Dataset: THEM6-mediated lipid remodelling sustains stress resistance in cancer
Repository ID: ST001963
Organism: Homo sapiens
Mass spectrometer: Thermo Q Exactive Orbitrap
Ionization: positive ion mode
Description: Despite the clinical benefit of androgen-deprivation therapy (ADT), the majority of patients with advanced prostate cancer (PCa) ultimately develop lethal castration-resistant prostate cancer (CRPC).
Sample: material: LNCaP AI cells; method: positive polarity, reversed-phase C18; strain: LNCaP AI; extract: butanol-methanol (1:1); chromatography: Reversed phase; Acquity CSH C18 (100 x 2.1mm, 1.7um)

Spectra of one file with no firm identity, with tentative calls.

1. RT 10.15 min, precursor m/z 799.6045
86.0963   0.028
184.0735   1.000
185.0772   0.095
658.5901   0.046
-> Ion formula probably C45H85NO8P+.

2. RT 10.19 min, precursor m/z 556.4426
85.1016   0.073 <C6H13+>
89.0598   0.889 <C4H9O2+>
133.0862   1.000 <C6H13O3+>
141.1456   0.077
168.0319   0.080
177.1117   0.188 <C8H17O4+>
371.2270   0.462 <C16H35O9+>
534.4949   0.098
-> [M+NH4]+ of C28H58O9; probably Octaethylene glycol monododecyl ether, CCCCCCCCCCCCOCCOCCOCCOCCOCCOCCOCCOCCO or a near isomer. Likely class: Organooxygen compounds. Confidence 0.74.
Ranked candidates for C28H58O9 [M+NH4]+: 74% Octaethylene glycol monododecyl ether, CCCCCCCCCCCCOCCOCCOCCOCCOCCOCCOCCOCCO; 26% none of these

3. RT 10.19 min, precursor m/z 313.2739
57.0339   0.094 <C3H5O+>
57.0702   0.085 <C4H9+>
69.9124   0.054
71.0856   0.236 <C5H11+>
78.0379   0.055
83.0855   0.066 <C6H11+>
85.1013   0.087 <C6H13+>
88.0765   0.056
95.0858   0.121 <C7H11+>
293.2474   0.063
313.2736   1.000 <precursor>
-> Probably MG 16:0, C19H38O4, as [M+H-H2O]+. Confidence 0.75.

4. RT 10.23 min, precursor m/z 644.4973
53.9958   0.073
89.0598   0.775 <C4H9O2+>
97.9498   0.089
133.0862   1.000 <C6H13O3+>
169.1223   0.104 <C10H17O2+>
177.1128   0.178 <C8H17O4+>
459.2770   0.170
613.2147   0.110
-> C32H70NO11+; most likely C32H66O11 as [M+NH4]+. No structure assigned. Likely class: Organooxygen compounds. Confidence 0.87.
Ranked candidates for C32H66O11 [M+NH4]+: 37% CCCCCCCCCCCCOCCOCCOCCOCCOCCOCCOCCOCCOCCOCCO; 6% CC(C)CC(C)CC(CC(C)C)OCCOCCOCCOCCOCCOCCOCCOCCOCCOCCO; 4% CCCCCCCCCCC(C)OCCOCCOCCOCCOCCOCCOCCOCCOCCOCCO (in silico); 53% none of these

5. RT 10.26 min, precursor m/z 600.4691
89.0598   1.000 <C4H9O2+>
97.1285   0.078
98.9373   0.081
133.0861   0.977 <C6H13O3+>
145.1722   0.101
177.1119   0.423 <C8H17O4+>
216.0594   0.089
244.7881   0.086
255.8728   0.094
386.8341   0.104
404.8454   0.201
415.2523   0.198 <C18H39O10+>
-> [M+NH4]+ of C30H62O10; probably Polidocanol, CCCCCCCCCCCCOCCOCCOCCOCCOCCOCCOCCOCCOCCO or a near isomer. Likely class: Organooxygen compounds. Confidence 0.85.
Ranked candidates for C30H62O10 [M+NH4]+: 85% Polidocanol, CCCCCCCCCCCCOCCOCCOCCOCCOCCOCCOCCOCCOCCO; 15% none of these

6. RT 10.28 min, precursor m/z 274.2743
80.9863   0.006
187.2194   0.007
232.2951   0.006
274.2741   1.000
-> Composition C16H36NO2+; not identified further.

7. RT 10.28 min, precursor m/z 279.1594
57.0703   0.040
149.0235   1.000 <C8H5O3+>
167.0340   0.020
180.9046   0.021
191.0712   0.011
205.0863   0.024
209.0809   0.012
-> [M+H]+ of C16H22O4; a weak lead is Dibutyl phthalate, CCCCOC(=O)c1ccccc1C(=O)OCCCC or something close to it. Likely class: Benzene and substituted derivatives. Confidence 0.67.
Ranked candidates for C16H22O4 [M+H]+: 67% Dibutyl phthalate, CCCCOC(=O)c1ccccc1C(=O)OCCCC; 9% Diisobutyl phthalate, CC(C)COC(=O)c1ccccc1C(=O)OCC(C)C; 24% none of these

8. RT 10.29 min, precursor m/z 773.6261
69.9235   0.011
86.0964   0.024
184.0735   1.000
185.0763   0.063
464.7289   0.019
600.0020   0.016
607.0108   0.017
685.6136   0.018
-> Lipid PC O-36:2 (C44H86NO7P, [M+H]+); chains and positions are not fixed. What was isolated is the M+1 isotope of that ion. Confidence 0.91.

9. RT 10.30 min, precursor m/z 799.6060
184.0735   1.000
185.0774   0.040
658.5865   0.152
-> Composition C45H85NO8P+; not identified further. Likely class: Glycerophospholipids. What was isolated is the M+1 isotope of that ion. Confidence 0.96.

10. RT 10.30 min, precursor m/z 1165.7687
86.9384   0.070
95.0855   0.111 <C7H11+>
162.0361   0.088
216.8128   0.078
339.2889   1.000 <C21H39O3+>
347.1498   0.083 <C19H23O6+>
373.0699   0.081
536.1666   0.079
575.5017   0.900
1043.8597   0.097
-> C61H115O16P2+; most likely C61H114O16P2 as [M+H]+. No structure assigned. Likely class: Glycerophospholipids. Confidence 0.70.
Ranked candidates for C61H114O16P2 [M+H]+: 8% CCCCCCC=CCCCCCCCC(=O)OC(COC(=O)CCCCCCCC=CCCCCCCCC)COP(=O)(O)OCC(O)COP(=O)(O)OCC(O)COC(=O)CCCCCCCC=CCCCCCCCC; 8% CCCCCCC=CCCCCCCCCCC(=O)OCC(O)COP(=O)(O)OCC(O)COP(=O)(O)OCC(COC(=O)CCCCCCCC=CCCCCCC)OC(=O)CCCCCCCCCC=CCCCCCC; 84% none of these

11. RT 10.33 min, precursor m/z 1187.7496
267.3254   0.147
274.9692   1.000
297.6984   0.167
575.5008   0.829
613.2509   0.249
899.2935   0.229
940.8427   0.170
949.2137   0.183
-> Ion formula probably C61H114NaO16P2+. This ion alone may not settle the call. Some main peaks are unassigned, so the spectrum may be mixed.

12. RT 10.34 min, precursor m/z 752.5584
80.1098   0.122
88.1121   1.000 <C5H14N+>
97.1343   0.145
120.9662   0.185
164.0090   0.669 <C2H8NNaO4P+>
217.7862   0.125
237.8500   0.158
240.1205   0.133 <C10H19NNaO4+>
265.0183   0.142
304.8490   0.130
307.3009   0.141 <C21H39O+>
441.2307   0.156
543.8702   0.157
589.5518   0.167 <C37H74NaO3+>
709.5084   0.566
-> C41H80NNaO7P+; most likely C41H80NO7P as [M+Na]+. No structure assigned. Likely class: Glycerophospholipids. A better scan would help confirm this. Confidence 0.85.

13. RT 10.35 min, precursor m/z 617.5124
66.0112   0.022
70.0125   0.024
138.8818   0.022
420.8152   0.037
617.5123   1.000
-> Composition C37H70NaO5+; not identified further. This ion alone may not settle the call.

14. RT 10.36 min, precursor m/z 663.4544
61.9294   0.017
142.0325   0.021
158.1576   0.021
296.8293   0.021
429.8372   0.021
439.2047   0.082 <C26H32O4P+>
495.2665   1.000 <C30H40O4P+>
496.2705   0.020
551.3293   0.779 <C34H48O4P+>
607.3927   0.399 <C38H56O4P+>
663.4487   0.046 <precursor>
-> Likely Tris(2,4-di-tert-butylphenyl)phosphate, CC(C)(C)c1ccc(OP(=O)(Oc2ccc(C(C)(C)C)cc2C(C)(C)C)Oc2ccc(C(C)(C)C)cc2C(C)(C)C)c(C(C)(C)C)c1 (C42H63O4P, [M+H]+). Likely class: Organic phosphoric acids and derivatives. Confidence 0.80.
Ranked candidates for C42H63O4P [M+H]+: 80% Tris(2,4-di-tert-butylphenyl)phosphate, CC(C)(C)c1ccc(OP(=O)(Oc2ccc(C(C)(C)C)cc2C(C)(C)C)Oc2ccc(C(C)(C)C)cc2C(C)(C)C)c(C(C)(C)C)c1; 4% tris(3,5-ditert-butylphenyl) phosphate, CC(C)(C)c1cc(OP(=O)(Oc2cc(C(C)(C)C)cc(C(C)(C)C)c2)Oc2cc(C(C)(C)C)cc(C(C)(C)C)c2)cc(C(C)(C)C)c1; 16% none of these

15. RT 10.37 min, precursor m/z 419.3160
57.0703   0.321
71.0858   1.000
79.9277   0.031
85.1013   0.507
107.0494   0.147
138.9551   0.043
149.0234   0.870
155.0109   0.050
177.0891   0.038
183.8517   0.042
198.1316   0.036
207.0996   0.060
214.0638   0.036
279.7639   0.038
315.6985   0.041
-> Formula candidates: C26H43O4+ (64% of fragment height). If right, neutral C26H42O4, [M+H]+. Assuming C26H43O4+: peaks explained: 149.0234 C8H5O3+, 107.0494 C7H7O+, 85.1013 C6H13+, 71.0858 C5H11+, 57.0703 C4H9+. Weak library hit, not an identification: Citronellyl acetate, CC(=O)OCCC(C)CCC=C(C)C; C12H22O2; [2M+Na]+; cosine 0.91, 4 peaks.

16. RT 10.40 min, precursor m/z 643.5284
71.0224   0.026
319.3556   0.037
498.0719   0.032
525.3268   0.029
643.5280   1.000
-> Composition C39H72NaO5+; not identified further. This ion alone may not settle the call.
